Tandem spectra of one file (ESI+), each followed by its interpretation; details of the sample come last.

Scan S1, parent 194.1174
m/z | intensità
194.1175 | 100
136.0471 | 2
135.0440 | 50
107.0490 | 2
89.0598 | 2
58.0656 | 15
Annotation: Tentatively (4-carboxyphenyl)methyl-trimethylazanium, C[N+](C)(C)Cc1ccc(C(=O)O)cc1 (C11H16NO2, [M]+). Estimated probability 0.58. tR 3.7 min.
Ranked candidates for C11H16NO2 [M]+: (4-carboxyphenyl)methyl-trimethylazanium, C[N+](C)(C)Cc1ccc(C(=O)O)cc1, p=58%; (3-carboxyphenyl)methyl-trimethylazanium, C[N+](C)(C)Cc1cccc(C(=O)O)c1, p=6%; none of these, p=36%

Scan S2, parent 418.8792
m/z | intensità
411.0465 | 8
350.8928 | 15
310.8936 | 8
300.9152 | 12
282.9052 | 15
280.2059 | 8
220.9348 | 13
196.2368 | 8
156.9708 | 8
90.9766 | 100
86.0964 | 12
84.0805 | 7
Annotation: Likely inorganic or metal-containing ion. Estimated probability 0.80. tR 3.6 min.

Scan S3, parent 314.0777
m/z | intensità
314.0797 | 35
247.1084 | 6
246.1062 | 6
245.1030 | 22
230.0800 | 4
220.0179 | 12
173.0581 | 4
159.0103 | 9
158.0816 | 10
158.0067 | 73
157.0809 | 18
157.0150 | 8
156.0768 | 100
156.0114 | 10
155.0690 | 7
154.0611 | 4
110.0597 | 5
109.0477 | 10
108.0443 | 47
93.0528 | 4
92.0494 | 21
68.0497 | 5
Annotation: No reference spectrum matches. No confident formula. Fragments with one fitting formula: 158.0816 C7H12NO3+, 156.0768 C6H10N3O2+, 108.0443 C6H6NO+, 92.0494 C6H6N+. tR 3.6 min.

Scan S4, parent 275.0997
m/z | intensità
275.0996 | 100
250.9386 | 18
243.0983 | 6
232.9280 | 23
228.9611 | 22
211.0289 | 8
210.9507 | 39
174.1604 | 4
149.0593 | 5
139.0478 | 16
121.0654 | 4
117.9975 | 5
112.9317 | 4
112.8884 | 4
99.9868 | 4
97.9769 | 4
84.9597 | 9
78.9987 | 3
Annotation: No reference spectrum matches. No confident formula. Fragments with one fitting formula: 121.0654 C8H9O+. tR 3.6 min.

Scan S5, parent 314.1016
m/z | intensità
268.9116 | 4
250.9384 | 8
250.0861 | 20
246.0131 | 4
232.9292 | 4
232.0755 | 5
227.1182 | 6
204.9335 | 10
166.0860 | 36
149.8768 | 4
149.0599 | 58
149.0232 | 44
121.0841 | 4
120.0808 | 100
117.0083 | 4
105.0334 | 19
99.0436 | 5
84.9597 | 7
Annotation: Likely 2-[(1-carboxy-2-phenylethyl)carbamoyl]benzoic acid, O=C(O)c1ccccc1C(=O)NC(Cc1ccccc1)C(=O)O (C17H15NO5, [M+H]+). Likely class: Carboxylic acids and derivatives. Estimated probability 0.76. tR 3.6 min.
Ranked candidates for C17H15NO5 [M+H]+: 2-[(1-carboxy-2-phenylethyl)carbamoyl]benzoic acid, O=C(O)c1ccccc1C(=O)NC(Cc1ccccc1)C(=O)O, p=76%; none of these, p=24%

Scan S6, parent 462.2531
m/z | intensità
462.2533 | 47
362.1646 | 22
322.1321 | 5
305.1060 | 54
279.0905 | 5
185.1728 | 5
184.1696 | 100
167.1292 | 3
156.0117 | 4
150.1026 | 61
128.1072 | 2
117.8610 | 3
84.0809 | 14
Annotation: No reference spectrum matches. Candidate ion formulas, none certain: C31H32N3O+ (77% of fragment height); C23H36N5O3S+ (89% of fragment height). Top candidate: [M+H]+ of C31H31N3O. Fragments with one fitting formula: 150.1026 C8H12N3+, 84.0809 C5H10N+. tR 3.6 min.

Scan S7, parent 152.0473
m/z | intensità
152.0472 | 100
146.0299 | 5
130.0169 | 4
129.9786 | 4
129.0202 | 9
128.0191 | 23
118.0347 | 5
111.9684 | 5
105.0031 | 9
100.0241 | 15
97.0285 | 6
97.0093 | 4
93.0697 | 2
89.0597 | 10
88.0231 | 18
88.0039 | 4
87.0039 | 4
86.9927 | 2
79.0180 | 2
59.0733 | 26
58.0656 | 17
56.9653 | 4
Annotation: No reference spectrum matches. No confident formula. Fragments with one fitting formula: 97.0285 C5H5O2+, 89.0597 C4H9O2+, 79.0180 C5H3O+, 58.0656 C3H8N+. Possible markers: 89.0597 (polyethylene glycol unit). tR 3.6 min.

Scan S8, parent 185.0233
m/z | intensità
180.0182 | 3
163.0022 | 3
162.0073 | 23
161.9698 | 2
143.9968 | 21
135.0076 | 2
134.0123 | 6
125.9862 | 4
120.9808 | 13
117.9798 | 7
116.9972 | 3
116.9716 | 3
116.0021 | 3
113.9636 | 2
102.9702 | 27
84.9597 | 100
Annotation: Likely calcium adduct ion: CaC5H9N2O3+. Estimated probability 0.93. tR 3.6 min.
